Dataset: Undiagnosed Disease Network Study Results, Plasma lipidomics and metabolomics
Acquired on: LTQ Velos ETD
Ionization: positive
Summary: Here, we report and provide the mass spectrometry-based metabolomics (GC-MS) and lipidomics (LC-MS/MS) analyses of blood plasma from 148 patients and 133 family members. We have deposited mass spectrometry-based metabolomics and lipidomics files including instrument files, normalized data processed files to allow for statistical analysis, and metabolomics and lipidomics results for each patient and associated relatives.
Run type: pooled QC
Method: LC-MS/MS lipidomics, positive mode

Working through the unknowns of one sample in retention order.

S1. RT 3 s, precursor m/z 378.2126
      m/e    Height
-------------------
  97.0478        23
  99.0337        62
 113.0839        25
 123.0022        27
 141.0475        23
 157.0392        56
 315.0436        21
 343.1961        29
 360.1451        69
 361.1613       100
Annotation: Unknown.

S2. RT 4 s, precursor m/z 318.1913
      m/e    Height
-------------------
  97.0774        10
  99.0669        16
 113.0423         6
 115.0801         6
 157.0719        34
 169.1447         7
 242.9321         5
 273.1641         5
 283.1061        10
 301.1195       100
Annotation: Ion formula C15H28NO6+; adduct and structure open. This scan alone may not settle the call. Some main peaks are unassigned, so the spectrum may be mixed.

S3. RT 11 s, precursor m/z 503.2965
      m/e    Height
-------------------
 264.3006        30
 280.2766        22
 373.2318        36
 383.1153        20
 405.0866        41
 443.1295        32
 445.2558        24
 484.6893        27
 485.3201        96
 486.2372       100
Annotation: Ion formula probably C27H44NaO7+. This scan alone may not settle the call.

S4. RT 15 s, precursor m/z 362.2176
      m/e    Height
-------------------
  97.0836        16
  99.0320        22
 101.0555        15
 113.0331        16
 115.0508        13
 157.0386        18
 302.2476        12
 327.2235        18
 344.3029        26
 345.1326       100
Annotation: Ion formula C17H32NO7+; adduct and structure open. This scan alone may not settle the call. Some main peaks are unassigned, so the spectrum may be mixed.

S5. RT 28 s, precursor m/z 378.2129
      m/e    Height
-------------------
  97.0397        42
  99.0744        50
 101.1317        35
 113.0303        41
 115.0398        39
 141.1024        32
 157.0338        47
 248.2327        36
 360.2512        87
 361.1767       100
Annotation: By mass alone: 141.1024 C7H13N2O+, 115.0398 C5H7O3+, 97.0397 C4H5N2O+.

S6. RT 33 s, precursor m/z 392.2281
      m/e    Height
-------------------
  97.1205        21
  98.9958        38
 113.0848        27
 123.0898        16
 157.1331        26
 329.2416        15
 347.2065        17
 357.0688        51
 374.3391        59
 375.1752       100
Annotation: Mass differences fit CH3NO to 347.2065.

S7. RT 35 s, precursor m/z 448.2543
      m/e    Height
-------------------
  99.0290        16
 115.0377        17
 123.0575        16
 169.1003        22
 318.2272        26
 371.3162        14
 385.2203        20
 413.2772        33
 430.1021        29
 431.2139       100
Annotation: Ion formula probably C21H38NO9+.

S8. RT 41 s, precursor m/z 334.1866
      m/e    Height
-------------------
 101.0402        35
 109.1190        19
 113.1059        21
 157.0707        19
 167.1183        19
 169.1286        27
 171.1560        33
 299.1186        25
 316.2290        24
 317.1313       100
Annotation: By mass alone: 167.1183 C9H15N2O+.

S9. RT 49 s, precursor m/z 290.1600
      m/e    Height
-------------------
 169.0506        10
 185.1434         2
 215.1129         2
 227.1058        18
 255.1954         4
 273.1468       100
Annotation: Ion formula C13H24NO6+; adduct and structure open. This scan alone may not settle the call. Some main peaks are unassigned, so the spectrum may be mixed.

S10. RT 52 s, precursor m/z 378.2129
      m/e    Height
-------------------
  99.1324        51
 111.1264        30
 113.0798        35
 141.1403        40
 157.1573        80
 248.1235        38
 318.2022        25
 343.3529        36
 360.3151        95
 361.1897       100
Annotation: Ion formula probably C17H32NO8+. This scan alone may not settle the call.

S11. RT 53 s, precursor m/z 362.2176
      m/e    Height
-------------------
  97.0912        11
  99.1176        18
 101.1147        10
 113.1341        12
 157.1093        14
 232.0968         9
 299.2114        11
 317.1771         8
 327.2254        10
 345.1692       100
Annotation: Ion formula C17H32NO7+; adduct and structure open. This scan alone may not settle the call. Some main peaks are unassigned, so the spectrum may be mixed.

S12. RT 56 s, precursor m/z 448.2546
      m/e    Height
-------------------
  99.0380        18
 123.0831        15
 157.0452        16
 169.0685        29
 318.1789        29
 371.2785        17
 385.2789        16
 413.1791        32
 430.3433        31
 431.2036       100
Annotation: No confident match or formula.

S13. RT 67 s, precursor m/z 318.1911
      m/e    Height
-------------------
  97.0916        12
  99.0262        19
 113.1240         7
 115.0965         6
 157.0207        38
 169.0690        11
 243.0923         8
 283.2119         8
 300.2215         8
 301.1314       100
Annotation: Ion formula C15H28NO6+; adduct and structure open. This scan alone may not settle the call. Some main peaks are unassigned, so the spectrum may be mixed.

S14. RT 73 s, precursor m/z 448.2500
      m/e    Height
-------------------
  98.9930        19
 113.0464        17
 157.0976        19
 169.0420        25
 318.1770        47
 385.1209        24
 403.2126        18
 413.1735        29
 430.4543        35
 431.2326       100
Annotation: By mass alone: 157.0976 C7H13N2O2+.

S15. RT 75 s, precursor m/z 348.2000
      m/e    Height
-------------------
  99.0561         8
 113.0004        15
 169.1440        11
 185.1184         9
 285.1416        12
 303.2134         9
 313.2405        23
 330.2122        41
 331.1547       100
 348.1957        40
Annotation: Ion formula probably C16H30NO7+. This scan alone may not settle the call. Some main peaks are unassigned, so the spectrum may be mixed.

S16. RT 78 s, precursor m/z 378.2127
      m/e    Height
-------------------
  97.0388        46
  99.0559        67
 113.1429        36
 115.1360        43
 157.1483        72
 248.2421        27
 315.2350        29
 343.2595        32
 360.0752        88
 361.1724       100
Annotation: By mass alone: 99.0559 C4H7N2O+.

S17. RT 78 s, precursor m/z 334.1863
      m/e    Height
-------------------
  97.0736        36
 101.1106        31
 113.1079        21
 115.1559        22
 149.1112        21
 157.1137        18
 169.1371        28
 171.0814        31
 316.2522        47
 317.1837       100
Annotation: By mass alone: 113.1079 C6H13N2+.

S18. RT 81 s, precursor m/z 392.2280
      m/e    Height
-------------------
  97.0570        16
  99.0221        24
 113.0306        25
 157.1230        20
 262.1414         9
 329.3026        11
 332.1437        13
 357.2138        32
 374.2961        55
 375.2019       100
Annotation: Mass differences fit NH3 to 375.2019. By mass alone: 157.1230 C9H17O2+.

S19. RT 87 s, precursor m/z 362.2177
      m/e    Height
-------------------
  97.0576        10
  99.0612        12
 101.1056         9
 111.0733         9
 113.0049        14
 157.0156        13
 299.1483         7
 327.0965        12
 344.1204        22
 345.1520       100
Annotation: Ion formula C17H32NO7+; adduct and structure open. This scan alone may not settle the call. Some main peaks are unassigned, so the spectrum may be mixed.

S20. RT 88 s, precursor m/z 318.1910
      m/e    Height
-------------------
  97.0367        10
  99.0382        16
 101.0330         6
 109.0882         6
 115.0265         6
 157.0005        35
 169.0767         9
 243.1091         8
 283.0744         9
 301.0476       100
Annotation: Ion formula C15H28NO6+; adduct and structure open. This scan alone may not settle the call. Some main peaks are unassigned, so the spectrum may be mixed.

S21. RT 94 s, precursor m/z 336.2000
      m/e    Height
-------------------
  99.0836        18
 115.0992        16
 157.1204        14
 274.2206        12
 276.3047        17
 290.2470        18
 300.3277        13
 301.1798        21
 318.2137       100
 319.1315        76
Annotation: Not annotated.

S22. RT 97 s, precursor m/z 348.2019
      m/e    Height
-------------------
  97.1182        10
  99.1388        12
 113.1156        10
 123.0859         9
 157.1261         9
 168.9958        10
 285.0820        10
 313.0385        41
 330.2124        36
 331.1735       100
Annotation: Ion formula C16H30NO7+; adduct and structure open. This scan alone may not settle the call.

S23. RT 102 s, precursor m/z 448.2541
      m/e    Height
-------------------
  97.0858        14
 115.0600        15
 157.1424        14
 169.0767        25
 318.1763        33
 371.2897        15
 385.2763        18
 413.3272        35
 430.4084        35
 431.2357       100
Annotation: Not annotated.

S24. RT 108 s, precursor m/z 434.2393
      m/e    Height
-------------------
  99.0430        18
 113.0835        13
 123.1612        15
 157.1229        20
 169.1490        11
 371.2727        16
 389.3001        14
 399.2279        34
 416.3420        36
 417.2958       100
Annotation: Ion formula probably C20H36NO9+. This scan alone may not settle the call. Some main peaks are unassigned, so the spectrum may be mixed.

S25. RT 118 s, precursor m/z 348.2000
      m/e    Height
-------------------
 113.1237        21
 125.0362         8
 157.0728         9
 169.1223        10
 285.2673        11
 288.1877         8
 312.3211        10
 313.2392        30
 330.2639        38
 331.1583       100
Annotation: Ion formula probably C16H30NO7+. This scan alone may not settle the call. Some main peaks are unassigned, so the spectrum may be mixed.

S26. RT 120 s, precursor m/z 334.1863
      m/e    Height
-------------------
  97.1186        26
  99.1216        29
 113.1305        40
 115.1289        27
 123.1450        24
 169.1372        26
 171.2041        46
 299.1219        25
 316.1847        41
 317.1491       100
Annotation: Ion formula probably C15H28NO7+. This scan alone may not settle the call. Some main peaks are unassigned, so the spectrum may be mixed.

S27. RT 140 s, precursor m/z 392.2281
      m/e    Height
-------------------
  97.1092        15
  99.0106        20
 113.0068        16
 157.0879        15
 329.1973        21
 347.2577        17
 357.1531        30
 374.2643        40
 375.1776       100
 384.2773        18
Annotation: Ion formula probably C18H34NO8+. This scan alone may not settle the call. Some main peaks are unassigned, so the spectrum may be mixed.

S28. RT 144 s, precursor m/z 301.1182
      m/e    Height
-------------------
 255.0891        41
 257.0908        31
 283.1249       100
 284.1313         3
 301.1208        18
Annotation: Ion formula C16H17N2O4+; adduct and structure open. This scan alone may not settle the call.

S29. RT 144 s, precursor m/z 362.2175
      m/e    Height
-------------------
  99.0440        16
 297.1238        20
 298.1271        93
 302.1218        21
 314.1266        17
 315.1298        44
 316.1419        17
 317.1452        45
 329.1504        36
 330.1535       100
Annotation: Ion formula C17H32NO7+; adduct and structure open. This scan alone may not settle the call. Some main peaks are unassigned, so the spectrum may be mixed.

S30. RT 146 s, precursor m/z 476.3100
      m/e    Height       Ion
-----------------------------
  97.0648         4
  99.0440         4 C5H7O2+
 113.0597         3
 131.0705         5 C6H11O3+
 133.0862       100 C6H13O3+
 175.0967         3
 177.1124        34 C8H17O4+
 221.1385         6 C10H21O5+
 415.2550         3
 459.2810        18 C20H43O11+
Annotation: Likely decaethylene glycol, OCCOCCOCCOCCOCCOCCOCCOCCOCCOCCO (C20H42O11, [M+NH4]+). Class: Organooxygen compounds.
Structure candidates for C20H42O11 [M+NH4]+, most likely first: decaethylene glycol, OCCOCCOCCOCCOCCOCCOCCOCCOCCOCCO 0.86; something else 0.14

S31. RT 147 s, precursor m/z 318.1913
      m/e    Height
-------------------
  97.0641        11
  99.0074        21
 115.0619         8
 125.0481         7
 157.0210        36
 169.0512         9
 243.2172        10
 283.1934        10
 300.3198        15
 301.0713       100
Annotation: Ion formula C15H28NO6+; adduct and structure open. This scan alone may not settle the call. Some main peaks are unassigned, so the spectrum may be mixed.

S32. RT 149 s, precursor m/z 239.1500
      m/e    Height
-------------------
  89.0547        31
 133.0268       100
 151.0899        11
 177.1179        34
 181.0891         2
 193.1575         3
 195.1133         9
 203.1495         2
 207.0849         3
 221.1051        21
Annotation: Ion formula C10H23O6+; adduct and structure open. This scan alone may not settle the call. Some main peaks are unassigned, so the spectrum may be mixed.

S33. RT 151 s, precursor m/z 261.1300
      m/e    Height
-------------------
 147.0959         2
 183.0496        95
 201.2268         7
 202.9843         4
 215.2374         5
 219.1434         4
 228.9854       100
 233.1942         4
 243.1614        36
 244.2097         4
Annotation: Ion formula probably C10H22NaO6+. Another ion of the same compound would help confirm this.

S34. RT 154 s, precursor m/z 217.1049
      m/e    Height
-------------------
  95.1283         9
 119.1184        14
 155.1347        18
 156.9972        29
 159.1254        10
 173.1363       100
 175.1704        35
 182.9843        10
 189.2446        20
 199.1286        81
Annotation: No annotation.
